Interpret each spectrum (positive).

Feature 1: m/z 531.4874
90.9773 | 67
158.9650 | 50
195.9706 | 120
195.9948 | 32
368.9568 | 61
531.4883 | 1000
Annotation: The ion is C32H64N2NaO2+. Another ion of the same compound would help confirm this. Retention 11.2 min.

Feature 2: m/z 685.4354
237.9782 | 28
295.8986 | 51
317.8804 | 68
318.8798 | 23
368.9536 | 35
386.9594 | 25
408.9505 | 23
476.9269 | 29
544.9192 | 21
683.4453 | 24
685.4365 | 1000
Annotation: Tentative composition C42H63NaO4P+. Another ion of the same compound would help confirm this. Retention 11.7 min.

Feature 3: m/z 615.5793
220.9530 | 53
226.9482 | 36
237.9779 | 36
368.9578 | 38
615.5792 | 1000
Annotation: Likely inorganic or metal-containing ion. (p = 0.65). Retention 11.9 min.

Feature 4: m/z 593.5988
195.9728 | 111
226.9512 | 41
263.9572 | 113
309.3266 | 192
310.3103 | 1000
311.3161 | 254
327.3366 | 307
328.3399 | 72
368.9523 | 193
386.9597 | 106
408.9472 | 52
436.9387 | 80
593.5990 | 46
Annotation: Likely CCCCCCCCCCCCCCCCCC(=O)NCCNC(=O)CCCCCCCCCCCCCCCCC or a close isomer (C38H76N2O2, [M+H]+). Class: Fatty Acyls. (p = 0.74). Retention 12.0 min.
Ranked candidates for C38H76N2O2 [M+H]+: CCCCCCCCCCCCCCCCCC(=O)NCCNC(=O)CCCCCCCCCCCCCCCCC 74%; other 26%
Peak formulas, by exact mass: 593.5990 = precursor; 327.3366 = C20H43N2O+; 310.3103 = C20H40NO+; 309.3266 = C20H41N2+

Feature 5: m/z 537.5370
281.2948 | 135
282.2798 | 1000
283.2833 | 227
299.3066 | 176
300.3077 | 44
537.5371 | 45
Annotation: [M+H]+ of C34H68N2O2; a weak lead is N-[2-(hexadecanoylamino)ethyl]hexadecanamide, CCCCCCCCCCCCCCCC(=O)NCCNC(=O)CCCCCCCCCCCCCCC or something close to it. Class: Fatty Acyls. (p = 0.68). Retention 12.0 min.
Ranked candidates for C34H68N2O2 [M+H]+: N-[2-(hexadecanoylamino)ethyl]hexadecanamide, CCCCCCCCCCCCCCCC(=O)NCCNC(=O)CCCCCCCCCCCCCCC 68%; other 32%
Peak formulas, by exact mass: 537.5371 = precursor; 299.3066 = C18H39N2O+; 282.2798 = C18H36NO+; 281.2948 = C18H37N2+

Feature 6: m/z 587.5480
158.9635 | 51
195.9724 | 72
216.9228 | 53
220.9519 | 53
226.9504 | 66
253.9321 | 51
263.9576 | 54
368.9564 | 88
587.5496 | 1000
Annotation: Likely inorganic or metal-containing ion. (p = 0.80). Retention 13.1 min.

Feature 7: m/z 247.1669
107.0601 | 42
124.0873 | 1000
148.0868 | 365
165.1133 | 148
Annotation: Tentative composition C12H19N6+. (p = 0.74). Retention 13.1 min.
Peak formulas, by exact mass: 165.1133 = C8H13N4+ (loss of C4H6N2); 148.0868 = C8H10N3+ (loss of C4H9N3); 124.0873 = C6H10N3+; 107.0601 = C6H7N2+

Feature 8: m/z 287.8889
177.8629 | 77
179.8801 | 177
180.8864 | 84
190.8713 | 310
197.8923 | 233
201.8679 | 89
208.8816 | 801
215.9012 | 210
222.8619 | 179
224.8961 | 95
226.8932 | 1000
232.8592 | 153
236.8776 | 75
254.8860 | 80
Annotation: Likely inorganic or metal-containing ion. (p = 0.80). Retention 13.3 min.

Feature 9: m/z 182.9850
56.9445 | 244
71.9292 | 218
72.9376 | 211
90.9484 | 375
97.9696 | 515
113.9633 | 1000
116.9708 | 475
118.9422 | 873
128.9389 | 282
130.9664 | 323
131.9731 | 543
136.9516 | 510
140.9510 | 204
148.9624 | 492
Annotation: Likely inorganic or metal-containing ion. (p = 0.80). Retention 13.4 min.

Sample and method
Source given for the study: food metagenome
MS platform: maXis
Sample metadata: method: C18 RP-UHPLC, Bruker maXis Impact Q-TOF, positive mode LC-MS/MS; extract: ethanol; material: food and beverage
Title: Global Foodomics dataset 3500
MassIVE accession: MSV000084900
